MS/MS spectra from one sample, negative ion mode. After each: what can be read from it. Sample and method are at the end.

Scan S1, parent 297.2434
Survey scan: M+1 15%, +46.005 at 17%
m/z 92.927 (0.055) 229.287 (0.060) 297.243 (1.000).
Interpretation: Ion formula probably C18H33O3-. This scan alone may not settle the call. Retention time: 14.1 min. Energy setting: 25.

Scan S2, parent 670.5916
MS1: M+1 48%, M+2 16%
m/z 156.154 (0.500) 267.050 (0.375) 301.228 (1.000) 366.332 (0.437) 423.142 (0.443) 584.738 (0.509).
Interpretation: Ion formula probably C41H81ClNO3-. This ion alone may not settle the call. Retention time: 14.1 min. Energy setting: 25.

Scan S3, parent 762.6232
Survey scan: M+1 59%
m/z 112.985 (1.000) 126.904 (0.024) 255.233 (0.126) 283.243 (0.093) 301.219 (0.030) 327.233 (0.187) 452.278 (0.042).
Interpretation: Ion formula probably C44H85NNaO7-. This ion alone may not settle the call. Retention time: 14.1 min. Energy setting: 25.

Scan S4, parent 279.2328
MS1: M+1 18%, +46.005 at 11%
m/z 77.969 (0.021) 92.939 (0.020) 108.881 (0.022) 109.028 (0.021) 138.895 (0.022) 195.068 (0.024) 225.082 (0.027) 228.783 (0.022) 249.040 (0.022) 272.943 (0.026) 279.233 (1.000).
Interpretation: Ion formula probably C18H31O2-. May be an in-source fragment. Retention time: 14.2 min. Energy setting: 25.

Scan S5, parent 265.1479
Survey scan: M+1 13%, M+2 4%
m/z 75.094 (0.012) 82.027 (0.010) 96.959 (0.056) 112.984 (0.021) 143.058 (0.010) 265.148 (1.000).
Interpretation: Ion formula probably C12H25O4S-. Retention time: 14.2 min. Energy setting: 25.

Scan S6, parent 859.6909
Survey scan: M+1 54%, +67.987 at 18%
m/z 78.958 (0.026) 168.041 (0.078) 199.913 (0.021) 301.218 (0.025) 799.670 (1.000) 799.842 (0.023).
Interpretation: Likely formula C47H95N2O6P ([M+HCOO]-, ion C48H96N2O8P-). Confidence 0.90. Retention time: 14.2 min. Energy setting: 25.
Annotated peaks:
- 799.670: C46H92N2O6P- loss of C2H4O2

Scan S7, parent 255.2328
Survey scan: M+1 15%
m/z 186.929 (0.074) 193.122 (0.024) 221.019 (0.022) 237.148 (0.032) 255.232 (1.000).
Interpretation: Ion formula probably C16H31O2-. May be an in-source fragment. Retention time: 14.2 min. Energy setting: 25.

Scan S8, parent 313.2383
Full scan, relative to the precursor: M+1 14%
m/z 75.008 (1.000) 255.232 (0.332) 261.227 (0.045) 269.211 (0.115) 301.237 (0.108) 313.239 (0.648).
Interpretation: Likely formula C18H34O4 ([M-H]-, ion C18H33O4-). Retention time: 14.2 min. Energy setting: 25.

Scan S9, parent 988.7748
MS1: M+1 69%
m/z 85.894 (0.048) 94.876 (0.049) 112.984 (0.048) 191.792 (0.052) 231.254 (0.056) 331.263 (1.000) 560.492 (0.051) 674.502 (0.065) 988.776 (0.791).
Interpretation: Likely formula C59H108NO8P ([M-H]-, ion C59H107NO8P-). Class: Glycerophospholipids. Confidence 0.72. Retention time: 14.2 min. Energy setting: 25.
Annotated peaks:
- 331.263: C22H35O2-
- 988.776: precursor
Candidates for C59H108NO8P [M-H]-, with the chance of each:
- CCCCCC=CCC=CCC=CCC=CCCCCCC(=O)OC(COC=CCCCCCCCCCCCCCCCCCCCC)COP(=O)(O)OCCNC(=O)CCCCCCCCC, p=0.12
- CCCCCC=CCC=CCC=CCC=CCCCCCC(=O)OC(COC=CCCCCCCCCCCCCCC)COP(=O)(O)OCCNC(=O)CCCCCCCCCCCCCCC, p=0.10
- CCCCCC=CCC=CCC=CCC=CCCCCCC(=O)OC(COC=CCCCCCCCCCCCCCCCCCC)COP(=O)(O)OCCNC(=O)CCCCCCCCCCC, p=0.10
- CCCCCC=CCC=CCC=CCC=CCCCCCC(=O)OC(COC=CCCCCCCCCCCCCCCCC)COP(=O)(O)OCCNC(=O)CCCCCCCCCCCCC, p=0.10
- CCCCCC=CCC=CCC=CCC=CCCCCCC(=O)OC(COC=CCCCCCCCCCCCCCCCCCCCCCCCC)COP(=O)(O)OCCNC(=O)CCCCC, p=0.09
- not listed, p=0.49

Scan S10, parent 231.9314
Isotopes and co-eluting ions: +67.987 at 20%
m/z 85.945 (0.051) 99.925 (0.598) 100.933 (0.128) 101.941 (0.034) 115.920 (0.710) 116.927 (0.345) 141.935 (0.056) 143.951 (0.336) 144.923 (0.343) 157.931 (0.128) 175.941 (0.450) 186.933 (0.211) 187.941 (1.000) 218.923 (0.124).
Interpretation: Likely inorganic or metal-containing ion. Confidence 0.80. Retention time: 14.2 min. Energy setting: 25.

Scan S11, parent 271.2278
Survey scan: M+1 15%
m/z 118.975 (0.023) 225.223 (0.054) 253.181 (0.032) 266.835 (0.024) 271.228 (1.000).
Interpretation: The ion is C16H31O3-. Retention time: 14.2 min. Energy setting: 25.

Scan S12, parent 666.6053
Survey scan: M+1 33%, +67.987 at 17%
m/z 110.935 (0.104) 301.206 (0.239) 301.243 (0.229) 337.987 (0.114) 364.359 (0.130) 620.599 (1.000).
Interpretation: The ion is C41H80NO5-. This scan alone may not settle the call. Confidence 0.98. Retention time: 14.2 min. Energy setting: 25.
Annotated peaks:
- 364.359: C24H46NO-
- 620.599: C40H78NO3- loss of CH2O2

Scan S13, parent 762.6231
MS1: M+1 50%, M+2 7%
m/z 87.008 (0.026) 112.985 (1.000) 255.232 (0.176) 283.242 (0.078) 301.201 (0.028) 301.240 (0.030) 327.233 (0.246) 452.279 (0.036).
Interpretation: The ion is C44H85NNaO7-. This ion alone may not settle the call. Retention time: 14.2 min. Energy setting: 25.

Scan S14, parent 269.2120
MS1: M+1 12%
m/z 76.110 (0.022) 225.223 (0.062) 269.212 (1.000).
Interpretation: The ion is C16H29O3-. This scan alone may not settle the call. Confidence 0.94. Retention time: 14.3 min. Energy setting: 25.
Annotated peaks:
- 225.223: C15H29O- loss of CO2
- 269.212: precursor

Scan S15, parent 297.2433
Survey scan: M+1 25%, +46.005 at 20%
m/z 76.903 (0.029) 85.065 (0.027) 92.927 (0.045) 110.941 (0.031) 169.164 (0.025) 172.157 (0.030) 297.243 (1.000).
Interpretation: Ion formula probably C18H33O3-. This scan alone may not settle the call. Retention time: 14.3 min. Energy setting: 25.

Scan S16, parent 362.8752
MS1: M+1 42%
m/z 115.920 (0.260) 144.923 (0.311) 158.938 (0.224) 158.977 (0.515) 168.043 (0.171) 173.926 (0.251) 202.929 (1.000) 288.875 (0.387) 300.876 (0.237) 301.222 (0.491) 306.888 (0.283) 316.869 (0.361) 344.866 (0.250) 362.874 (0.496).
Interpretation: Likely inorganic or metal-containing ion. Confidence 0.80. Retention time: 14.3 min. Energy setting: 25.

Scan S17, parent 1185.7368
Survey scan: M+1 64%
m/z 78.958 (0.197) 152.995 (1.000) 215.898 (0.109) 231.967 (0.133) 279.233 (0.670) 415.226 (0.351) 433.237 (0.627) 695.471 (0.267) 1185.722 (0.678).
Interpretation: Likely formula C63H112O16P2 ([M-H]-, ion C63H111O16P2-). Confidence 0.74. Retention time: 14.3 min. Energy setting: 25.
Annotated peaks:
- 78.958: O3P-
- 279.233: C18H31O2-
- 415.226: C21H36O6P-
- 433.237: C28H33O4-
- 1185.722: precursor
Candidates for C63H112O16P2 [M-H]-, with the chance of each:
- CCCCCC=CCC=CCCCCCCCC(=O)OCC(O)COP(=O)(O)OCC(O)COP(=O)(O)OCC(COC(=O)CCCCCCCC=CCC=CCCCCC)OC(=O)CCCCCCCC=CCC=CCCCCC, p=0.43
- 1,2,2'-trilinoleoyl-,1'-monolysocardiolipin, CCCCCC=CCC=CCCCCCCCC(=O)OCC(COP(=O)(O)OCC(O)COP(=O)(O)OCC(CO)OC(=O)CCCCCCCC=CCC=CCCCCC)OC(=O)CCCCCCCC=CCC=CCCCCC, p=0.15
- not listed, p=0.42

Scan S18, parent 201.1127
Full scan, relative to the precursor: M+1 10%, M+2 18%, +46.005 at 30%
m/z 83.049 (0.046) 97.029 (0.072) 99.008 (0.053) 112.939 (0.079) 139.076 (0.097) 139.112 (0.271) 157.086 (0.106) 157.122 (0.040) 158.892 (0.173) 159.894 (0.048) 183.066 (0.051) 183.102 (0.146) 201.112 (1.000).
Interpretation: Tentatively Sebacic acid, O=C(O)CCCCCCCCC(=O)O or a related isomer (C10H18O4, [M-H]-). Confidence 0.58. Retention time: 14.3 min. Energy setting: 25.
Annotated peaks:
- 83.049: C5H7O-
- 97.029: C5H5O2-
- 99.008: C4H3O3-
- 139.076: C8H11O2- loss of C2H6O2
- 139.112: C9H15O- loss of CH2O3
- 157.086: C8H13O3- loss of C2H4O
- 183.102: C10H15O3- loss of H2O
- 201.112: precursor
Candidates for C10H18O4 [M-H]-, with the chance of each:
- Sebacic acid, O=C(O)CCCCCCCCC(=O)O, p=0.32
- not listed, p=0.68

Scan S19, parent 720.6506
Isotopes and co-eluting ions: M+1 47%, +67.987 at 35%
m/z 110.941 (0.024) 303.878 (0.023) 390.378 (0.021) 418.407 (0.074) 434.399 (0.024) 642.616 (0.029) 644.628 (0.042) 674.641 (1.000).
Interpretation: Ion formula probably C45H86NO5-. This scan alone may not settle the call. Retention time: 14.3 min. Energy setting: 25.

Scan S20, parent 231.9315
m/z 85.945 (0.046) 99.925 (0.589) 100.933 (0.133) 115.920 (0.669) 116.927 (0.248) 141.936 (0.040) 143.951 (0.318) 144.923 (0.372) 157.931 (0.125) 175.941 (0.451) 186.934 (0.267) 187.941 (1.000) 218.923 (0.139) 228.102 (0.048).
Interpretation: Likely inorganic or metal-containing ion. Confidence 0.80. Retention time: 14.4 min. Energy setting: 25.

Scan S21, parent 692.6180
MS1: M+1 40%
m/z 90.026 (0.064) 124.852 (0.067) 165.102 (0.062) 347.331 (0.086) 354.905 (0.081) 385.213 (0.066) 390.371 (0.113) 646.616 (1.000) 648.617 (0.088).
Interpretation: The ion is C43H82NO5-. This scan alone may not settle the call. Confidence 0.98. Retention time: 14.4 min. Energy setting: 25.
Annotated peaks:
- 347.331: C24H43O-
- 646.616: C42H80NO3- loss of CH2O2

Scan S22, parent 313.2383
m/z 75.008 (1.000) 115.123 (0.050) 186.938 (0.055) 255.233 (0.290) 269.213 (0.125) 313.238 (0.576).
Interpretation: Likely formula C18H34O4 ([M-H]-, ion C18H33O4-). Retention time: 14.4 min. Energy setting: 25.

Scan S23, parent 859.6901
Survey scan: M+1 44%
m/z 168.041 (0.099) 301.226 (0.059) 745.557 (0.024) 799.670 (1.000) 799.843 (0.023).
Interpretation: Likely the lipid SM 42:1;O2 (C47H95N2O6P, [M+HCOO]-). Confidence 0.88. Retention time: 14.4 min. Energy setting: 25.
Annotated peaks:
- 799.670: C46H92N2O6P- loss of C2H4O2

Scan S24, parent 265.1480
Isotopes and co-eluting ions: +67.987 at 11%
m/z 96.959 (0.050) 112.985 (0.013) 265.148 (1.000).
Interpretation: Ion formula probably C12H25O4S-. This scan alone may not settle the call. Retention time: 14.4 min. Energy setting: 25.

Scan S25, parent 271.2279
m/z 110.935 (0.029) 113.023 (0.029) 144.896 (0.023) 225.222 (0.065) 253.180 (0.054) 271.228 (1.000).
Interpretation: The ion is C16H31O3-. Retention time: 14.4 min. Energy setting: 25.

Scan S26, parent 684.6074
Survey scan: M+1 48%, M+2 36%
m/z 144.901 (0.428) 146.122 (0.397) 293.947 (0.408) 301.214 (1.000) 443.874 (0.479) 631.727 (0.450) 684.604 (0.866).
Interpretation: Likely inorganic or metal-containing ion. Confidence 0.65. Retention time: 14.4 min. Energy setting: 25.

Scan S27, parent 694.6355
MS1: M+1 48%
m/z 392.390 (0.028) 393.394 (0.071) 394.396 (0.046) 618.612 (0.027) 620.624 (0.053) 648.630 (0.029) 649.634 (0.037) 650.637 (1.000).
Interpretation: Ion formula probably C43H84NO5-. Retention time: 14.4 min. Energy setting: 25.

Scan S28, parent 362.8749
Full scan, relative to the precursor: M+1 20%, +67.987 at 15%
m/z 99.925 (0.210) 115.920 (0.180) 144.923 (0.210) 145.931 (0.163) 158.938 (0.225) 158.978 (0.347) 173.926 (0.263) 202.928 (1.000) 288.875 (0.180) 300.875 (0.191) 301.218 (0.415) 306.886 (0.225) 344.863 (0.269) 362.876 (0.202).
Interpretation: Likely inorganic or metal-containing ion. Confidence 0.80. Retention time: 14.4 min. Energy setting: 25.

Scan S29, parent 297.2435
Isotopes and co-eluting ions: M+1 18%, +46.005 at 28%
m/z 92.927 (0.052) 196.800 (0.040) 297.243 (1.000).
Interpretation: Ion formula probably C18H33O3-. This scan alone may not settle the call. Retention time: 14.5 min. Energy setting: 25.

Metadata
Organism: Mus musculus
Mass spectrometer: Thermo Q Exactive Plus Orbitrap
Sample: genotype: wild type; treatment: 24 h fasting then N-acetylcysteine; method: negative mode, reversed phase C18; material: liver; time: 3 h NAC; chromatography: Reversed phase; ACQUITY UPLC CSH C18 (100 x 2.1mm,1.7um)
Data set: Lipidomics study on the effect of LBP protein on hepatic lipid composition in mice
